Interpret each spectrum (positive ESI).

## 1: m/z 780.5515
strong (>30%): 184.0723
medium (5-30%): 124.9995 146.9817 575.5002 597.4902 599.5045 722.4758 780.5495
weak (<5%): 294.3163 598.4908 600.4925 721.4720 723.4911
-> Probably PC 36:5, C44H78NO8P, as [M+H]+. (p = 0.83). RT = 13.9 min.
Peak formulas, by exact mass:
780.5495 C44H79NO8P+ (precursor)
723.4911 C41H72O8P+
722.4758 C40H69NO8P+
721.4720 C41H70O8P+
600.4925 C38H66NO4+
575.5002 C37H67O4+
184.0723 C5H15NO4P+
124.9995 C2H6O4P+

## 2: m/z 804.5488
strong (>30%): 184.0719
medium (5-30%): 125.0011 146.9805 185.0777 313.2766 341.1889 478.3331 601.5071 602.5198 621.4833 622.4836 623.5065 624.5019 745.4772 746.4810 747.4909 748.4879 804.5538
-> Probably PC 38:7, C46H78NO8P, as [M+H]+. A better scan would help confirm this. (p = 0.78). RT = 13.6 min.
Peak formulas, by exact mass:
804.5538 C46H79NO8P+ (precursor)
748.4879 C42H71NO8P+
747.4909 C43H72O8P+
746.4810 C43H71O8P+•
745.4772 C43H70O8P+
602.5198 C35H73NO4P+
341.1889 C25H25O+
184.0719 C5H15NO4P+

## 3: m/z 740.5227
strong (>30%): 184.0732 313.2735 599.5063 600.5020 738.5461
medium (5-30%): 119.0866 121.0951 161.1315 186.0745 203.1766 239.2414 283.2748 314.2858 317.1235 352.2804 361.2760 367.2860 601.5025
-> Ion formula C41H75NO8P+; adduct and structure open. Class: Glycerophospholipids. (p = 0.99). RT = 13.1 min.
Peak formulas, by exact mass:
367.2860 C25H37NO+•
361.2760 C26H35N+•
352.2804 C21H38NO3+
313.2735 C19H37O3+
203.1766 C15H23+
186.0745 C8H12NO4+
161.1315 C12H17+

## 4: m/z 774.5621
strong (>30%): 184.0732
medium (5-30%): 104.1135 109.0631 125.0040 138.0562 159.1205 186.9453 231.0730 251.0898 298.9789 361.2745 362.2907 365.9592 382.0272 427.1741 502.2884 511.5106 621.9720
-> Probably PC 34:2;O, C42H80NO9P, as [M+H]+. (p = 0.74). RT = 12.6 min.
Peak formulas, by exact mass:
502.2884 C25H45NO7P+
251.0898 C13H15O5+
109.0631 C7H9O+

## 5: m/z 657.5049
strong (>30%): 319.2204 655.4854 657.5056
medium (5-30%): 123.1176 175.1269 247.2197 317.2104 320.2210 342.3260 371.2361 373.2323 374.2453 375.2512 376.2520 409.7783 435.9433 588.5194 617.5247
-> Ion formula probably C39H70NaO6+. RT = 13.9 min

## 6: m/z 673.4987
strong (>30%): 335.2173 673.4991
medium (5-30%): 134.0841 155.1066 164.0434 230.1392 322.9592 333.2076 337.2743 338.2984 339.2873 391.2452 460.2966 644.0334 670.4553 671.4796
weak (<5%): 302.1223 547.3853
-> Ion formula probably C39H70NaO7+. The call may need more than this one scan. RT = 13.2 min

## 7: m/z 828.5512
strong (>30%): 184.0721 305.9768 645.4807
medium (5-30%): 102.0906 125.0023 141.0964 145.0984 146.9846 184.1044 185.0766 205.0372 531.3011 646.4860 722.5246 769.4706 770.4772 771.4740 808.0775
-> C48H79NO8P+; most likely C48H78NO8P as [M+H]+. No structure assigned. Class: Glycerophospholipids. (p = 0.74). RT = 13.2 min.
Peak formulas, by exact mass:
770.4772 C45H71O8P+•
769.4706 C45H70O8P+
722.5246 C45H73NO4P+
531.3011 C27H48O8P+
184.0721 C5H15NO4P+
102.0906 C5H12NO+

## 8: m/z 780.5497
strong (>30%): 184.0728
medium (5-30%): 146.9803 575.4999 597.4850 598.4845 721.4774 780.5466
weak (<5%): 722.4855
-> Ion formula probably C42H80NNaO8P+. Class: Glycerophospholipids. (p = 0.62). RT = 13.7 min.
Peak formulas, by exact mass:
780.5466 C42H80NNaO8P+ (precursor)
721.4774 C39H71NaO8P+
146.9803 C2H5NaO4P+

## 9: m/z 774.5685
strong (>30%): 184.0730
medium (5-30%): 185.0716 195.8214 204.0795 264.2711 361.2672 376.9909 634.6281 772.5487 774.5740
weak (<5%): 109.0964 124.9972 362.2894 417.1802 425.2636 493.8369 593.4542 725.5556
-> Tentatively the lipid PC 34:2;O (C42H80NO9P, [M+H]+). A better scan would help confirm this. (p = 0.67). RT = 12.7 min.
Peak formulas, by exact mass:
362.2894 C19H40NO5+
204.0795 C15H10N+
184.0730 C5H15NO4P+

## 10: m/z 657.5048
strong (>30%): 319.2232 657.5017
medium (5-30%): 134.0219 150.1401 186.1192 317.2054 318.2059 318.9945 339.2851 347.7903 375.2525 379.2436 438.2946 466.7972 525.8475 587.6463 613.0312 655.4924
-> Ion formula probably C39H70NaO6+. The call may need more than this one scan. RT = 13.9 min

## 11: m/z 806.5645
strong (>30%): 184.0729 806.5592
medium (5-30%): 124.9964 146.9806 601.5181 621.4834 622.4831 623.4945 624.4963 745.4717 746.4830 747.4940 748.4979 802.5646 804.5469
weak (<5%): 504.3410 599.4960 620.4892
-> C46H81NO8P+; most likely C46H80NO8P as [M+H]+. No structure assigned. Class: Glycerophospholipids. (p = 0.78). RT = 13.7 min.
Peak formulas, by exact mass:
806.5592 C46H81NO8P+ (precursor)
747.4940 C43H72O8P+
504.3410 C26H51NO6P+
184.0729 C5H15NO4P+

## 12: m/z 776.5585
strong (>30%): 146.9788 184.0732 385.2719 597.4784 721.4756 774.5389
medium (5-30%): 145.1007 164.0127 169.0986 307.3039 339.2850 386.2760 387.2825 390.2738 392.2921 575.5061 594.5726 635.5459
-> Ion formula probably C45H79NO7P+. RT = 13.6 min

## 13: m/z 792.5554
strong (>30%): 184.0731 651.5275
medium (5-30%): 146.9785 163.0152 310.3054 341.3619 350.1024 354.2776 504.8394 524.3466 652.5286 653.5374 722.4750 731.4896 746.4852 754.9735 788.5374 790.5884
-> C45H79NO8P+; most likely C45H78NO8P as [M+H]+. No structure assigned. Class: Glycerophospholipids. (p = 0.74). RT = 13.5 min.
Peak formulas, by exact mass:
722.4750 C40H69NO8P+
524.3466 C29H51NO5P+
354.2776 C24H36NO+
163.0152 C5H8O4P+

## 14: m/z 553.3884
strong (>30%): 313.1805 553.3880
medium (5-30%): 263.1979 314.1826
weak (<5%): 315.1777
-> C30H58NaO5S+; most likely C30H58O5S as [M+Na]+. No structure assigned. (p = 0.71). RT = 13.3 min.
Ranked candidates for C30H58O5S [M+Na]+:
Didodecyl 3,3'-sulphinylbispropionate, CCCCCCCCCCCCOC(=O)CC[S+]([O-])CCC(=O)OCCCCCCCCCCCC (0.37)
something else (0.63)

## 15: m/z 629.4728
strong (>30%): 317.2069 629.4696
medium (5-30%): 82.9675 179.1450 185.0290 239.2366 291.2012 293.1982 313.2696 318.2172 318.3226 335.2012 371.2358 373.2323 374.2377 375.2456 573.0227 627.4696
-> Ion formula probably C37H66NaO6+. RT = 13.6 min

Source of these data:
Organism or sample type: Mus musculus
MS platform: maXis
Preparation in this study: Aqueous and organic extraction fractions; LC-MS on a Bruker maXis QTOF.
This injection: extract: aqueous
Study: Mouse dataset
Tags: Mouse
MassIVE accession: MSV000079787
